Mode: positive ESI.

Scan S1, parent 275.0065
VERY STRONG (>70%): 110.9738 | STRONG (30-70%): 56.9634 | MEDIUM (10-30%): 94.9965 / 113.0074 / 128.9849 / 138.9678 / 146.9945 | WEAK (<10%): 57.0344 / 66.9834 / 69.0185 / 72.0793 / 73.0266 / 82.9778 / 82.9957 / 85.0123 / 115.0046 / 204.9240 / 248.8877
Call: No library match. No formula scored well. Fragments with one fitting formula: 72.0793 C4H10N+. Retention 2.2 min.

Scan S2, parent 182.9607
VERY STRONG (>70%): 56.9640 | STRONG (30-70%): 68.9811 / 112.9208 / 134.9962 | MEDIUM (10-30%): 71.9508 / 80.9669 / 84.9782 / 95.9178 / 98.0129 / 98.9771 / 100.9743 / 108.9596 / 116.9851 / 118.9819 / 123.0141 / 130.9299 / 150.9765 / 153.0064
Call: Reads as inorganic or metal-containing ion. A better scan would help confirm this. Retention 1.9 min.

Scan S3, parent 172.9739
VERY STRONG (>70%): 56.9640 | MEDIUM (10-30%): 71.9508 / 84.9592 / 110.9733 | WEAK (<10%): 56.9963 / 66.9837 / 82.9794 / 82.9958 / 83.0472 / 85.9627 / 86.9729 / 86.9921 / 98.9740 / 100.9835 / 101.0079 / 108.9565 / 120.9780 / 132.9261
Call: Reads as inorganic or metal-containing ion. Retention 1.9 min.

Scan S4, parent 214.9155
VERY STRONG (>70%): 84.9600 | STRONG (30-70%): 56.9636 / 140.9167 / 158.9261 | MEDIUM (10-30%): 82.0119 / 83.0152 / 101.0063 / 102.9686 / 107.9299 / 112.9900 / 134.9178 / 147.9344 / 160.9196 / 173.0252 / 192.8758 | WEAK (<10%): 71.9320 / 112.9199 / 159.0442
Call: Reads as inorganic or metal-containing ion. Retention 2.0 min.

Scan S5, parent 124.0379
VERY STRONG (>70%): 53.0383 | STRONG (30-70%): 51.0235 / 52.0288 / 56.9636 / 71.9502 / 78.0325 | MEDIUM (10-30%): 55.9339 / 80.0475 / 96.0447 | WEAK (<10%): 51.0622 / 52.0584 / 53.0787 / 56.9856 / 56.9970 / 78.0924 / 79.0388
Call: The ion is C6H6NO2+. A better scan would help confirm this. Retention 2.1 min.

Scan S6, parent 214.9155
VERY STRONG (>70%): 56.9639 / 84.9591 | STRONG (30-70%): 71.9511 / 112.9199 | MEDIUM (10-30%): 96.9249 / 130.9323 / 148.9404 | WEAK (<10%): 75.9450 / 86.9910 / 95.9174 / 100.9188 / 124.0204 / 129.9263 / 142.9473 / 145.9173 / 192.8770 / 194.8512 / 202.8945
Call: Reads as inorganic or metal-containing ion. Retention 1.8 min.

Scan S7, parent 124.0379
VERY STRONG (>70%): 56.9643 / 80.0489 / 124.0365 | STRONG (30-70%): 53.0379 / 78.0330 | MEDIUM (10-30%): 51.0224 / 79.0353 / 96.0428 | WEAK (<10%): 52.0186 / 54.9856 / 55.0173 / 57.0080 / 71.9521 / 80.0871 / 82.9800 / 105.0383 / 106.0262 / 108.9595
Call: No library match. No formula scored well. Losses from the precursor: CO to 96.0428, CO2 to 80.0489, CH2O2 to 78.0330. Fragments with one fitting formula: 80.0489 C5H6N+, 78.0330 C5H4N+, 55.0173 C3H3O+, 53.0379 C4H5+, 52.0186 C3H2N+, 51.0224 C4H3+. Retention 2.1 min.

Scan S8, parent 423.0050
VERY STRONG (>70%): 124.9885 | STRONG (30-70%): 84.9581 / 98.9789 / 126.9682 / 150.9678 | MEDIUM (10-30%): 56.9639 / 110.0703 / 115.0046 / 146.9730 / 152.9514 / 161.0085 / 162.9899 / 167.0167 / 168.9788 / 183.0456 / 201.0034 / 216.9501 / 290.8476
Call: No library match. No formula scored well. Retention 2.1 min.

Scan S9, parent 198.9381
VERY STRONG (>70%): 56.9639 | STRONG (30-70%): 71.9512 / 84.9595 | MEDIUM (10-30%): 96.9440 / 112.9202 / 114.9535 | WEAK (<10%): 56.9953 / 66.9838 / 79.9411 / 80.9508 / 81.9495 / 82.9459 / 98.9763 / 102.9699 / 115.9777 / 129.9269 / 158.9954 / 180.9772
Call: Reads as inorganic or metal-containing ion. Retention 1.8 min.

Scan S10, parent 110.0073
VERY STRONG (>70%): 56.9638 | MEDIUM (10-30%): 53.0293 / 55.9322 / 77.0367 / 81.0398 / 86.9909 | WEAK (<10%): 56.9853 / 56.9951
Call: Reads as inorganic or metal-containing ion. A better scan would help confirm this. Retention 1.9 min.

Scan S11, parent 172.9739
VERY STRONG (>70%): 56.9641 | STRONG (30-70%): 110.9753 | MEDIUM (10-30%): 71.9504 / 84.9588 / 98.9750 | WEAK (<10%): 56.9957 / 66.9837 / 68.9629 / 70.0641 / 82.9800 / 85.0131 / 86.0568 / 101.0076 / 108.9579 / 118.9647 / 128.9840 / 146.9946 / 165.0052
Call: Reads as inorganic or metal-containing ion. Retention 2.0 min.

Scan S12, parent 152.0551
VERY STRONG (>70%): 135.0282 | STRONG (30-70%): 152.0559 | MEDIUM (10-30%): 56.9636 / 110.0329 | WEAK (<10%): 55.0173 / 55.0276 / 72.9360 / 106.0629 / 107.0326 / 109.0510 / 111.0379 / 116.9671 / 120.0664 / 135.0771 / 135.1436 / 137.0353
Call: The ion is C5H6N5O+. A better scan would help confirm this. Retention 2.3 min.
Assigned peaks: 55.0276: C2H3N2+ (C3H3N3O lost); 110.0329: C4H4N3O+ (CH2N2 lost); 135.0282: C5H3N4O+ (NH3 lost); 152.0559: precursor

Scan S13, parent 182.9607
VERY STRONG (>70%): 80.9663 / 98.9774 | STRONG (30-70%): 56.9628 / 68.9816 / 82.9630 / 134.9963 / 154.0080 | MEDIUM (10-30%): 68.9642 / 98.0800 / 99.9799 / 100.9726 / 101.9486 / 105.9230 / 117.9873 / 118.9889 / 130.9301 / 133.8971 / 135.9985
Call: Reads as inorganic or metal-containing ion. A better scan would help confirm this. Retention 1.8 min.

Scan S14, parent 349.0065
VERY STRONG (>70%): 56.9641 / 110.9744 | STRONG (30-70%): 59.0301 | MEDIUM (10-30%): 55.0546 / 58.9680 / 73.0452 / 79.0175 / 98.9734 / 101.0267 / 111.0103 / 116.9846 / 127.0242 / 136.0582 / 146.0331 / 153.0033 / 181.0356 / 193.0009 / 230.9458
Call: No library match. No formula scored well. Fragments with one fitting formula: 79.0175 C5H3O+, 55.0546 C4H7+. Retention 2.3 min.

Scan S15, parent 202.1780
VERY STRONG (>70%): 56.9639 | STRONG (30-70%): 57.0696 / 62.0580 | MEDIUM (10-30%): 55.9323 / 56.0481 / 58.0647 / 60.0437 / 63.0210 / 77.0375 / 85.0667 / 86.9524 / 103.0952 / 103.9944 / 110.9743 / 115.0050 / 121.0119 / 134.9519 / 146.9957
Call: Ion formula probably C11H24NO2+. Much of the strong signal is not assigned to this ion. Retention 2.2 min.

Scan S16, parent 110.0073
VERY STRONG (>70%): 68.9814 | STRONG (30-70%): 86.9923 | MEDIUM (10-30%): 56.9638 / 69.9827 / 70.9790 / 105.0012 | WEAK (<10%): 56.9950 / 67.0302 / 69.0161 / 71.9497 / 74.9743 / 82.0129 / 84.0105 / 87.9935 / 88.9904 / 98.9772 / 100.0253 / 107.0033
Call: Probably not a sample metabolite as such: magnesium adduct ion, MgC3H4NO2+. A better scan would help confirm this. Retention 1.7 min.

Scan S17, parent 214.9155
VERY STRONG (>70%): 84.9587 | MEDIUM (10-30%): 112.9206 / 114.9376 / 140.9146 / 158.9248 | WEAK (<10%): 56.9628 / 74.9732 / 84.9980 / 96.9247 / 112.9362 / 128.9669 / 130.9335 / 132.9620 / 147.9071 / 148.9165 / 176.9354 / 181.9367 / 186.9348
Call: Reads as inorganic or metal-containing ion. Retention 1.8 min.

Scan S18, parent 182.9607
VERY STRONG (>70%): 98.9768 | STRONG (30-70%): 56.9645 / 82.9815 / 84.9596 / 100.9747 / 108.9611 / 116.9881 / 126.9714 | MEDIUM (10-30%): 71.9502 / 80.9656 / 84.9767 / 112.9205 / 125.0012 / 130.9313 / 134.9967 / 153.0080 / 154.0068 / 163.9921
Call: Reads as inorganic or metal-containing ion. A better scan would help confirm this. Retention 1.8 min.

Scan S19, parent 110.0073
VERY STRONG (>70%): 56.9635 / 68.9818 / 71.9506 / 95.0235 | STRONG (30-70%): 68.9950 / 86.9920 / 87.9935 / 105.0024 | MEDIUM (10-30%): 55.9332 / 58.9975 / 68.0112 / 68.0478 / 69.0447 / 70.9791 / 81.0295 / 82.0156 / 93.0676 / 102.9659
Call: Reads as inorganic or metal-containing ion. A better scan would help confirm this. Retention 2.0 min.

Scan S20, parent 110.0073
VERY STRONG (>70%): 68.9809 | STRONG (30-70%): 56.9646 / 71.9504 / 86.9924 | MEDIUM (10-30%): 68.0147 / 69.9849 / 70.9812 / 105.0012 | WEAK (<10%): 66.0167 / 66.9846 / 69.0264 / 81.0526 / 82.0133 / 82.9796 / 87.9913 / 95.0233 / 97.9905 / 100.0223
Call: Probably not a sample metabolite as such: magnesium adduct ion, MgC3H4NO2+. A better scan would help confirm this. Retention 1.9 min.

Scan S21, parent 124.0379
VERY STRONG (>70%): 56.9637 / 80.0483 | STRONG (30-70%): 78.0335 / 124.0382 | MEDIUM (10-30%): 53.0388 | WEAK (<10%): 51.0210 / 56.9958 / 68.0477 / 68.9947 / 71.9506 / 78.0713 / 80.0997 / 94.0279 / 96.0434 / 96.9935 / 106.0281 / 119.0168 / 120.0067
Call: [M+H]+ of C6H5NO2; best candidate, uncertain: nicotinic acid, O=C(O)c1cccnc1. Retention 2.1 min.
Possible structures for C6H5NO2 [M+H]+ (probability): 62% nicotinic acid, O=C(O)c1cccnc1; 5% 1H-pyrrolo[1,2-c][1,3]oxazol-3-one, O=C1OCc2cccn21; 33% none of these
Assigned peaks: 53.0388: C4H5+ (C2HNO2 lost); 56.9958: C2HO2+ (C4H5N lost); 78.0335: C5H4N+ (CH2O2 lost); 80.0483: C5H6N+ (CO2 lost); 94.0279: C5H4NO+ (CH2O lost); 96.0434: C5H6NO+ (CO lost); 106.0281: C6H4NO+ (H2O lost); 124.0382: precursor

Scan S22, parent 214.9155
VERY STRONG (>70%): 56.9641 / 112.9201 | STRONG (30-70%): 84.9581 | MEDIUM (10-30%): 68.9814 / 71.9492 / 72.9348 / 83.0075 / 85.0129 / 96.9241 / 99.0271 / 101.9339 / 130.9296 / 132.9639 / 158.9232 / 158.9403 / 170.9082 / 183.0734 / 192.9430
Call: Reads as inorganic or metal-containing ion. A better scan would help confirm this. Retention 2.0 min.

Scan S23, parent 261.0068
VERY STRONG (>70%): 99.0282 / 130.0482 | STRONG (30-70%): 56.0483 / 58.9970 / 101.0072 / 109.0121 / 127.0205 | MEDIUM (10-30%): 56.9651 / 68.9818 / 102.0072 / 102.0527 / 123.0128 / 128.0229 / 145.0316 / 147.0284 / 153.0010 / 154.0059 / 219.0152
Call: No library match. No formula scored well. Fragments with one fitting formula: 56.0483 C3H6N+. Retention 2.1 min.

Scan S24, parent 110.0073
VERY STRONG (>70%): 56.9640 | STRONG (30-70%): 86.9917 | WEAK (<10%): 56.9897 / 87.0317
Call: Reads as inorganic or metal-containing ion. A better scan would help confirm this. Retention 1.7 min.

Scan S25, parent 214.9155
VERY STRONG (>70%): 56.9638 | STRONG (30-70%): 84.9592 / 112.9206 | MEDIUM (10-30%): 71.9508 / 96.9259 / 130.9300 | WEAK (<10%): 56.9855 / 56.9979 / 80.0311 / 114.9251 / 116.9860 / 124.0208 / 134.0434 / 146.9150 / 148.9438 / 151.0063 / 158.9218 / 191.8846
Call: Reads as inorganic or metal-containing ion. Retention 1.8 min.

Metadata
Species: Brachypodium distachyon
Acquired on: 6520 Quadrupole Time-of-Flight LC/MS
Strain: Bd21 and SBW25
Material: plant growth solution
Title: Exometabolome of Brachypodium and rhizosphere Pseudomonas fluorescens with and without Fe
